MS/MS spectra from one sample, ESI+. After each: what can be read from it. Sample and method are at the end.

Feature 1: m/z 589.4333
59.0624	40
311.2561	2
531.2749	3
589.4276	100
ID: Best ion formula, uncertain: C30H62NaO9+. Another ion of the same compound would help confirm this. It comes off at 2.4 min.

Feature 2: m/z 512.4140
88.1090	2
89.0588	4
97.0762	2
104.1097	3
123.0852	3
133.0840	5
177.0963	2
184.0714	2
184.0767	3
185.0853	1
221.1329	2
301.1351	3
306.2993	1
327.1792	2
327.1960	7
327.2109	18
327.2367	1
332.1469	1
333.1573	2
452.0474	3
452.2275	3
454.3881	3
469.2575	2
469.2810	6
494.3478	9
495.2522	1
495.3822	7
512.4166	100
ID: Best ion formula, uncertain: C26H58NO8+. This scan alone may not settle the call. It comes off at 2.5 min.

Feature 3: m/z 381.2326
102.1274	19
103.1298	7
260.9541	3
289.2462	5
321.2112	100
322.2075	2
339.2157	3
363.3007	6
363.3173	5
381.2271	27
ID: Losses from the precursor: C2H4O2 to 321.2112. By mass alone: 102.1274 C6H16N+. No confident formula. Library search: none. It comes off at 2.5 min.

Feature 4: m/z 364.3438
89.0591	19
133.0874	8
151.0959	100	C6H15O4+
347.3157	36	C20H43O4+ (NH3 lost)
364.3442	34	precursor
ID: [M+NH4]+ of C20H42O4; probably 2-[2-(2-tetradecoxyethoxy)ethoxy]ethanol, CCCCCCCCCCCCCCOCCOCCOCCO or a near isomer. Class: Organooxygen compounds. It comes off at 2.7 min.
Chance of each structure for C20H42O4 [M+NH4]+: 2-[2-(2-tetradecoxyethoxy)ethoxy]ethanol, CCCCCCCCCCCCCCOCCOCCOCCO (72%); not listed (28%)

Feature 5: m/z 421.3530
70.0663	3
89.0603	22
89.1209	3
133.0874	21
143.1590	6
153.0776	3
155.0220	3
161.1333	3
177.1081	4
229.1666	3
239.1487	100	C10H23O6+ (C13H26 lost)
239.1780	3
249.0223	5
257.0055	8
294.2255	5
312.2302	4
318.2759	3
326.0512	3
333.2964	4
361.1386	5
361.1787	3
361.2201	15
361.2425	4
378.3539	9
379.2386	4
386.3471	3
386.3722	8
404.2956	14
ID: Best ion formula, uncertain: C23H49O6+. This scan alone may not settle the call. It comes off at 2.2 min.

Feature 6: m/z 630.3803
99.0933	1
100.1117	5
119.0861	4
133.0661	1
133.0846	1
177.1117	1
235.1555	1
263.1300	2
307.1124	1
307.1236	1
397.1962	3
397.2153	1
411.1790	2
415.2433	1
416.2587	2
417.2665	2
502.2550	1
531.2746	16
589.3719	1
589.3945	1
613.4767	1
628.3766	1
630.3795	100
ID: By mass alone: 119.0861 C9H11+, 100.1117 C6H14N+. No confident formula. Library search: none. It comes off at 2.2 min.

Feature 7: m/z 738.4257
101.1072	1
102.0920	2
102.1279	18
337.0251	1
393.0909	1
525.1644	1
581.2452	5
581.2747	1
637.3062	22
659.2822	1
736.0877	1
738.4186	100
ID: By mass alone: 102.1279 C6H16N+, 102.0920 C5H12NO+. No confident formula. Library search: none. It comes off at 2.6 min.

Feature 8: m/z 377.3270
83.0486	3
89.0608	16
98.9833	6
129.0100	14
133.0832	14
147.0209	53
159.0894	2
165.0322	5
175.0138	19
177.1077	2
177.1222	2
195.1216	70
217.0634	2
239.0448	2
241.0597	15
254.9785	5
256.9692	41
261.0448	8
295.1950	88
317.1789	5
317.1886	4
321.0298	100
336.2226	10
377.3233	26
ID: Best ion formula, uncertain: C21H45O5+. It comes off at 2.2 min.

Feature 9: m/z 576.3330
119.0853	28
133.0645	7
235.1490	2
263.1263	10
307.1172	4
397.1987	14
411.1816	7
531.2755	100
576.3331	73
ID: Losses from the precursor: C2H7N to 531.2755. By mass alone: 119.0853 C9H11+. Ranked ion formulas (unconfirmed): C35H46NO6+ 0.27. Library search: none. It comes off at 2.6 min.

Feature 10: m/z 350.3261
89.0602	21
133.0854	9
151.0965	100	C6H15O4+ (C13H29N lost)
333.3024	40
350.3282	41	precursor
ID: [M+NH4]+ of C19H40O4; a weak lead is 2-[2-(2-tridecoxyethoxy)ethoxy]ethanol, CCCCCCCCCCCCCOCCOCCOCCO or something close to it. Class: Organooxygen compounds. It comes off at 2.2 min.
Chance of each structure for C19H40O4 [M+NH4]+: 2-[2-(2-tridecoxyethoxy)ethoxy]ethanol, CCCCCCCCCCCCCOCCOCCOCCO (51%); not listed (49%)

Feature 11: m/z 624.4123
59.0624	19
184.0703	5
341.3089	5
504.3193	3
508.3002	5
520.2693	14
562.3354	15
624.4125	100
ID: Best ion formula, uncertain: C31H61NO9P+. The selected precursor is its M+2 isotope peak. It comes off at 2.6 min.

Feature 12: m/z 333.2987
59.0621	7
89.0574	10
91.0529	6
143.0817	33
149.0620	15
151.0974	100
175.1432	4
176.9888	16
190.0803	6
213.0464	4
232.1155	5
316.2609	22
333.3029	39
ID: Composition C19H41O4+; not identified further. This scan alone may not settle the call. It comes off at 2.2 min.

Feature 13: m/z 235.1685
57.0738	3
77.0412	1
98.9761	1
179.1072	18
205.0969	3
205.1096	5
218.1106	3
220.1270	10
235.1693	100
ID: Likely 3,5-Ditert-butyl-4-hydroxybenzaldehyde, CC(C)(C)c1cc(C=O)cc(C(C)(C)C)c1O (C15H22O2, [M+H]+). It comes off at 2.6 min.

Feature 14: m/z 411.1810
79.0581	2
105.0707	2
133.0639	59	C9H9O+
135.0818	3
215.0990	2
243.1001	4	C15H15O3+ (C9H12O3 lost)
277.1026	3	C22H13+ (C2H14O6 lost)
310.1710	33
351.1935	3
351.2146	3
351.3116	2
370.1910	8
411.1792	100	precursor
ID: Best ion formula, uncertain: C24H27O6+. It comes off at 2.2 min.

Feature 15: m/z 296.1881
121.0282	3
149.0235	100	C8H5O3+ (C8H21NO lost)
205.0866	18
279.1595	21	C16H23O4+ (NH3 lost)
ID: [M+NH4]+ of C16H22O4; a weak lead is Dibutyl phthalate, CCCCOC(=O)c1ccccc1C(=O)OCCCC or something close to it. Class: Benzene and substituted derivatives. It comes off at 2.4 min.
Chance of each structure for C16H22O4 [M+NH4]+: Dibutyl phthalate, CCCCOC(=O)c1ccccc1C(=O)OCCCC (53%); Diisobutyl phthalate, CC(C)COC(=O)c1ccccc1C(=O)OCC(C)C (3%); not listed (44%)

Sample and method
Organism: Mus musculus
Study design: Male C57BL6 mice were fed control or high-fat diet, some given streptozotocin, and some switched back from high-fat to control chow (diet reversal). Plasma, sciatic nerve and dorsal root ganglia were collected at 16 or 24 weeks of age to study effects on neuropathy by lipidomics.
Run details: strain: C57BL/6; treatment: high-fat diet plus streptozotocin; material: sciatic nerve; time: 16 weeks of age
Dataset: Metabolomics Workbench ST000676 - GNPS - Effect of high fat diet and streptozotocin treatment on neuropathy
